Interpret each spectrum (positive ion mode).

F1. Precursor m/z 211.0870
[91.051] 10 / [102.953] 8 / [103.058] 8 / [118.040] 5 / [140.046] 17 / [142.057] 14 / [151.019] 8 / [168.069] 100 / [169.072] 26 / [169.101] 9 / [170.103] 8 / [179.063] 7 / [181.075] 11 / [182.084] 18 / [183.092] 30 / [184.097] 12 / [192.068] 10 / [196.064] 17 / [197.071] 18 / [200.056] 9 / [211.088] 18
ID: Likely Pyocyanin, C[n+]1c2ccccc2nc2c([O-])cccc21 (C13H10N2O, [M+H]+). Retention 49 s.
Chance of each structure for C13H10N2O [M+H]+: Pyocyanin, C[n+]1c2ccccc2nc2c([O-])cccc21 75%; not listed 25%
Peak assignments: m/z 181.075 C12H9N2+ (loss of CH2O); m/z 183.092 C12H11N2+ (loss of CO); m/z 197.071 C12H9N2O+ (loss of CH2); m/z 211.088 precursor

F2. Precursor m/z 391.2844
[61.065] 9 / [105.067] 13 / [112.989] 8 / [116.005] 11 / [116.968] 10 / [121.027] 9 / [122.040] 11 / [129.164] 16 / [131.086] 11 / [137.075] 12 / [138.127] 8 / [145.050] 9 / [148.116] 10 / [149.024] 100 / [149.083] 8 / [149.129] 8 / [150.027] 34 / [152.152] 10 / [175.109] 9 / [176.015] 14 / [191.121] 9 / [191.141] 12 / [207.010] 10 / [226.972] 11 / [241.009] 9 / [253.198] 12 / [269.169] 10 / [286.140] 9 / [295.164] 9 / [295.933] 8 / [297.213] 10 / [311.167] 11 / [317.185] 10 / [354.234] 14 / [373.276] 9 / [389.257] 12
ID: Composition C24H39O4+; not identified further. Some main peaks are unassigned, so the spectrum may be mixed. Retention 357 s.

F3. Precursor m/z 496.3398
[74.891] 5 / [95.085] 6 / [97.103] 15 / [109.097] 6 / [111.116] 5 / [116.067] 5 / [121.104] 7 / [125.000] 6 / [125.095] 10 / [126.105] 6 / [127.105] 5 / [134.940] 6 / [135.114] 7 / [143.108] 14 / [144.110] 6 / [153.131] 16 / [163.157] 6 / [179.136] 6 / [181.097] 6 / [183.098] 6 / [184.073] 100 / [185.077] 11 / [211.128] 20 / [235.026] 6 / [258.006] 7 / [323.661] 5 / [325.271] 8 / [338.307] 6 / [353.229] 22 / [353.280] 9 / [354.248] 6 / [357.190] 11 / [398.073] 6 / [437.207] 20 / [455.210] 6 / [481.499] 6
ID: Best ion formula, uncertain: C24H51NO7P+. Retention 400 s.
Peak assignments: m/z 95.085 C7H11+; m/z 97.103 C7H13+; m/z 111.116 C8H15+; m/z 125.000 C2H6O4P+; m/z 125.095 C8H13O+; m/z 143.108 C8H15O2+; m/z 184.073 C5H15NO4P+; m/z 338.307 C21H40NO2+; m/z 353.280 C18H42O4P+

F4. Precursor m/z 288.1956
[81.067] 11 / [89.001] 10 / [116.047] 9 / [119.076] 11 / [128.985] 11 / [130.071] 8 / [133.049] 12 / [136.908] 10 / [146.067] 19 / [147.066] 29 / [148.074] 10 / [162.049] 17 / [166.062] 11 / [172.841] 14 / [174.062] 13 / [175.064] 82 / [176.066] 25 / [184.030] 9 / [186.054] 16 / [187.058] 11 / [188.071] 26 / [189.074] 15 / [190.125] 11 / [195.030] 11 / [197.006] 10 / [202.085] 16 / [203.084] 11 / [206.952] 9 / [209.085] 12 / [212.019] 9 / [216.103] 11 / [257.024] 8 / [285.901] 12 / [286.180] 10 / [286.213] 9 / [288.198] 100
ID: Composition C18H26NO2+; not identified further. Some main peaks are unassigned, so the spectrum may be mixed. Retention 408 s.

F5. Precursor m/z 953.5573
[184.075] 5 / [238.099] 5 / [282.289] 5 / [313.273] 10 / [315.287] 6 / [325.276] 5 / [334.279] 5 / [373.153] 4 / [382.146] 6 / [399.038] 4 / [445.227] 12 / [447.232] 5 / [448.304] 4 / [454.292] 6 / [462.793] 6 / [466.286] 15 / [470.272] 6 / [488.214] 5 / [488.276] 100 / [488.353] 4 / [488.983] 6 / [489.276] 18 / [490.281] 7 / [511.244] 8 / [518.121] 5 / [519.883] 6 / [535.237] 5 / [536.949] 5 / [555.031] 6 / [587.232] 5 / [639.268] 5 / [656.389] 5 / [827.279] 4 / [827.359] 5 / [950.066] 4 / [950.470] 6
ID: Best ion formula, uncertain: C44H88N2NaO14P2+. Another ion of the same compound would help confirm this. Retention 396 s.
Peak assignments: m/z 184.075 C12H10NO+

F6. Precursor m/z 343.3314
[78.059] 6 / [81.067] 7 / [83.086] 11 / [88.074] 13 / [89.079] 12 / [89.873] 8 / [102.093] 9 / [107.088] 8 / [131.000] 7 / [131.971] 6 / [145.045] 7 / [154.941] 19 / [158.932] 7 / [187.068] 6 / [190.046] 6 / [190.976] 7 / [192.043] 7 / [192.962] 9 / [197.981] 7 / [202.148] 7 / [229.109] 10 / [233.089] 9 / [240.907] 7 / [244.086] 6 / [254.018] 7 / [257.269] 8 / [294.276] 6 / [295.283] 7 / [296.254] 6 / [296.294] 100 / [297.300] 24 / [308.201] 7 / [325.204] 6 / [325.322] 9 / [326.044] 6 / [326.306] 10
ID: Best ion formula, uncertain: C20H43N2O2+. Retention 389 s.
Peak assignments: m/z 83.086 C6H11+; m/z 296.294 C19H38NO+ (loss of CH5NO); m/z 325.322 C20H41N2O+ (loss of H2O); m/z 326.306 C20H40NO2+ (loss of NH3)

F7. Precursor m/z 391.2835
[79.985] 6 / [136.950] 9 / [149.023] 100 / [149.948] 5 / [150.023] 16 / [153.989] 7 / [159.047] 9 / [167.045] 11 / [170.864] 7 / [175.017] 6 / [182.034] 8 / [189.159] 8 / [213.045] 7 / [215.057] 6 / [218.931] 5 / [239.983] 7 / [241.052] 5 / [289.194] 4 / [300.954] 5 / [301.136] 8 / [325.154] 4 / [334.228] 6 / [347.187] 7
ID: Best ion formula, uncertain: C24H39O4+. Retention 104 s.
Peak assignments: m/z 149.023 C8H5O3+; m/z 289.194 C22H25+

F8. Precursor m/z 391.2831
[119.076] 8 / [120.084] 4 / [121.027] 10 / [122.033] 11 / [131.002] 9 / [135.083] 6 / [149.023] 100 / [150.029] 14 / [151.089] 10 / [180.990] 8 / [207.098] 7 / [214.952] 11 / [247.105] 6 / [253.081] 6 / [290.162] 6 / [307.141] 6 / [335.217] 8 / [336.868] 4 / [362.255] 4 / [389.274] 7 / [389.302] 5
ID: [M+H]+ of C24H38O4; a weak lead is Diisooctyl phthalate, CC(C)CCCCCOC(=O)c1ccccc1C(=O)OCCCCCC(C)C or something close to it. Retention 70 s.
Peak assignments: m/z 121.027 C7H5O2+; m/z 149.023 C8H5O3+

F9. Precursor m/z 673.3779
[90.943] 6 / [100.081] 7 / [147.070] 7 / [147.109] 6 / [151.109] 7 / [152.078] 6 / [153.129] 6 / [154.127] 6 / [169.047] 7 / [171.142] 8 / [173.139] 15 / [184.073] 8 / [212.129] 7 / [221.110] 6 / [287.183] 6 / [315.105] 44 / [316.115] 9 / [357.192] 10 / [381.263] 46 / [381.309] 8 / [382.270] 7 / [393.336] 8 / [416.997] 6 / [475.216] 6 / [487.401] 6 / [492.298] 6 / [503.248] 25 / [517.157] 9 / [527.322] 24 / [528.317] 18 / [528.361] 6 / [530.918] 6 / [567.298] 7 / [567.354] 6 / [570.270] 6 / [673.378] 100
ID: Ion C32H58NaO13+, likely [M+Na]+ of C32H58O13; structure open. Retention 410 s.
Chance of each structure for C32H58O13 [M+Na]+: Rha-Rha-C10-C10, CCCCCCCC(CC(=O)O)OC(=O)CC(CCCCCCC)OC1OC(C)C(O)C(O)C1OC1OC(C)C(O)C(O)C1O 38%; CCCCCCCC(CC(=O)O)OC(=O)CC(CCCCCCC)OC1OC(C)C(O)C(OC2OC(C)C(O)C(O)C2O)C1O 10%; CCCCCC(C)C(CC(=O)O)OC(=O)CC(OC1OC(C)C(O)C(O)C1OC1OC(C)C(O)C(O)C1O)C(C)CCCCC 9%; not listed 43%
Peak assignments: m/z 151.109 C8H16NaO+; m/z 169.047 C6H10NaO4+; m/z 287.183 C13H28NaO5+; m/z 357.192 C18H29O7+; m/z 487.401 C28H55O6+; m/z 673.378 precursor

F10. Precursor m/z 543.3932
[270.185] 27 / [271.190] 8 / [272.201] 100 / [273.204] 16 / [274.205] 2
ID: Best ion formula, uncertain: C36H51N2O2+. Retention 373 s.
Peak assignments: m/z 270.185 C18H24NO+; m/z 272.201 C18H26NO+

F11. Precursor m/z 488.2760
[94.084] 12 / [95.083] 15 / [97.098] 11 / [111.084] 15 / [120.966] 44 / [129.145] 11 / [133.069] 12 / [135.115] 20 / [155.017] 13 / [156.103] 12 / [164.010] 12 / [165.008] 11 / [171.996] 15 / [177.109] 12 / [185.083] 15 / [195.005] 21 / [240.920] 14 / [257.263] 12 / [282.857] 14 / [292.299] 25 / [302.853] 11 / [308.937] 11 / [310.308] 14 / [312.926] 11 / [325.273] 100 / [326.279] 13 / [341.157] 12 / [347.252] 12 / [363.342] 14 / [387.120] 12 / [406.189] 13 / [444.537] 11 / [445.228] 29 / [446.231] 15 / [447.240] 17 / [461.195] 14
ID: Best ion formula, uncertain: C22H44NNaO7P+. A better scan would help confirm this. Retention 390 s.

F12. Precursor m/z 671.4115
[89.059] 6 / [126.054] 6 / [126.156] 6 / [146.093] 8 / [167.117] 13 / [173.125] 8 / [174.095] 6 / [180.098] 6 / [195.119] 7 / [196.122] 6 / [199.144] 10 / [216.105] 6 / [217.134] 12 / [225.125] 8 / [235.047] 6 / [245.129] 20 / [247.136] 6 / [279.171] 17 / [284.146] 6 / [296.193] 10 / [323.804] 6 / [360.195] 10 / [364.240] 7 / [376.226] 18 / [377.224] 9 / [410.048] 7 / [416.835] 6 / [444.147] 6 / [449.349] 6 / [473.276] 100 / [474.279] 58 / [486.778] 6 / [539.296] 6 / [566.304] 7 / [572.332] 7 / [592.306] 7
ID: Best ion formula, uncertain: C35H55N6O7+. Retention 257 s.
Chance of each structure for C35H54N6O7 [M+H]+: CC(C)CC(NC(=O)C(Cc1ccccc1)NC(=O)C1CCCN1C(=O)C1CCCN1C(=O)C(NC(=O)C(N)C(C)C)C(C)C)C(=O)O 18%; not listed 82%
Peak assignments: m/z 126.054 C6H8NO2+; m/z 146.093 C5H12N3O2+; m/z 167.117 C9H15N2O+; m/z 180.098 C5H14N3O4+; m/z 199.144 C10H19N2O2+; m/z 217.134 C13H17N2O+; m/z 225.125 C11H17N2O3+; m/z 235.047 C9H7N4O4+; m/z 245.129 C14H17N2O2+; m/z 279.171 C15H23N2O3+; m/z 296.193 C10H26N5O5+; m/z 364.240 C23H30N3O+; m/z 377.224 C24H29N2O2+; m/z 572.332 C31H46N3O7+ (loss of C4H9N3)

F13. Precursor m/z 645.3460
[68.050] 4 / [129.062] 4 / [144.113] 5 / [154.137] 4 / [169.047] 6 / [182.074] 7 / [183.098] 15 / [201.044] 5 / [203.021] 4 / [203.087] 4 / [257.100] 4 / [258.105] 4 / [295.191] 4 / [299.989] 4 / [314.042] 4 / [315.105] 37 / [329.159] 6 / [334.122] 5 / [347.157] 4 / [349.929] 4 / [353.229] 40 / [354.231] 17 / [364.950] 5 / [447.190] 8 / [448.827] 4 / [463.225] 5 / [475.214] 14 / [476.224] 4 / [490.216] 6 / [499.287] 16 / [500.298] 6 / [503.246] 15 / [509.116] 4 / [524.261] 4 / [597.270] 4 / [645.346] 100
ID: Best ion formula, uncertain: C30H54NaO13+. Retention 377 s.
Chance of each structure for C30H54O13 [M+Na]+: CCCCCCCC(CC(=O)O)OC(=O)CC(CCCCC)OC1OC(C)C(O)C(O)C1OC1OC(C)C(O)C(O)C1O 11%; CCCCCCCC(CC(=O)OC(CCCCC)CC(=O)O)OC1OC(C)C(O)C(O)C1OC1OC(C)C(O)C(O)C1O 4%; not listed 85%
Peak assignments: m/z 169.047 C6H10NaO4+; m/z 203.087 C16H11+; m/z 295.191 C17H27O4+; m/z 347.157 C12H27O11+; m/z 499.287 C24H44NaO9+; m/z 645.346 precursor

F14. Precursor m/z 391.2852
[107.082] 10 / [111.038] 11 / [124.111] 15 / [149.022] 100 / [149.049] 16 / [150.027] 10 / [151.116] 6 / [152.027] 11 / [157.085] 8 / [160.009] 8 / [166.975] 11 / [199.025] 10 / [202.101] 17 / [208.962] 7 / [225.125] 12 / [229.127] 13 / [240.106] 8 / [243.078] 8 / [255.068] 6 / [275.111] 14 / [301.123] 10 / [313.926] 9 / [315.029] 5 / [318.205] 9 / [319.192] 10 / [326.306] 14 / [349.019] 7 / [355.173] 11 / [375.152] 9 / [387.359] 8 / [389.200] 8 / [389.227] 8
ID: Best ion formula, uncertain: C24H39O4+. Some main peaks are unassigned, so the spectrum may be mixed. Retention 384 s.

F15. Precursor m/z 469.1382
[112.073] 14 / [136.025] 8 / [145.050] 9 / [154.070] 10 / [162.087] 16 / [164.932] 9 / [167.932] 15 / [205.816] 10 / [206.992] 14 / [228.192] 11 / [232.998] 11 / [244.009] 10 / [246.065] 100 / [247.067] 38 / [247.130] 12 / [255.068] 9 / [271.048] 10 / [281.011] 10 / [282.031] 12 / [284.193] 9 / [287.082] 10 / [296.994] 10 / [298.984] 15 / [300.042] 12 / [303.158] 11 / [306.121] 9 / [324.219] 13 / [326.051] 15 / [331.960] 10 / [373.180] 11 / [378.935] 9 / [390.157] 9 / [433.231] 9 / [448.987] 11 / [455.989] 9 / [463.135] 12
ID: Best ion formula, uncertain: C26H18N6NaO2+. Another ion of the same compound would help confirm this. Retention 259 s.

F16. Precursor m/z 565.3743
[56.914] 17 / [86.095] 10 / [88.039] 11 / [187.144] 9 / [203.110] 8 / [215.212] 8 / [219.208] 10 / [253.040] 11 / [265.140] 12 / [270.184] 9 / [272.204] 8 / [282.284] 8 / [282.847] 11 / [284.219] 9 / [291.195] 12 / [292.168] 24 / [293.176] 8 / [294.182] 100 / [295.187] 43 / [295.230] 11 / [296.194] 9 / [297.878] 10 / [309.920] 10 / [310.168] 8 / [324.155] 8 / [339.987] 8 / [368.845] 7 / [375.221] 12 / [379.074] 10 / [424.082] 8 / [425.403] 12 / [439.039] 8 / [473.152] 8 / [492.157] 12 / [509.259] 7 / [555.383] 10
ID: Best ion formula, uncertain: C36H50N2NaO2+. Another ion of the same compound would help confirm this. Retention 374 s.
Peak assignments: m/z 86.095 C5H12N+; m/z 88.039 C3H6NO2+; m/z 187.144 C9H19N2O2+; m/z 215.212 C12H27N2O+; m/z 294.182 C18H25NNaO+

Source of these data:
Organism listed for the study: Homo sapiens
Mass spectrometer: maXis
Study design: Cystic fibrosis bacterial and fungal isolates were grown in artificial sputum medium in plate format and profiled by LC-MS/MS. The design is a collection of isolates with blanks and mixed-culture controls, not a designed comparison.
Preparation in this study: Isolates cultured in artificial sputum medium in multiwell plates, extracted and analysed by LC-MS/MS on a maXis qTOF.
Material: culture
Medium: artificial sputum medium
Data set: CF Strains ASM Media
Tags: Cystic Fibrosis, isolates, pathogen
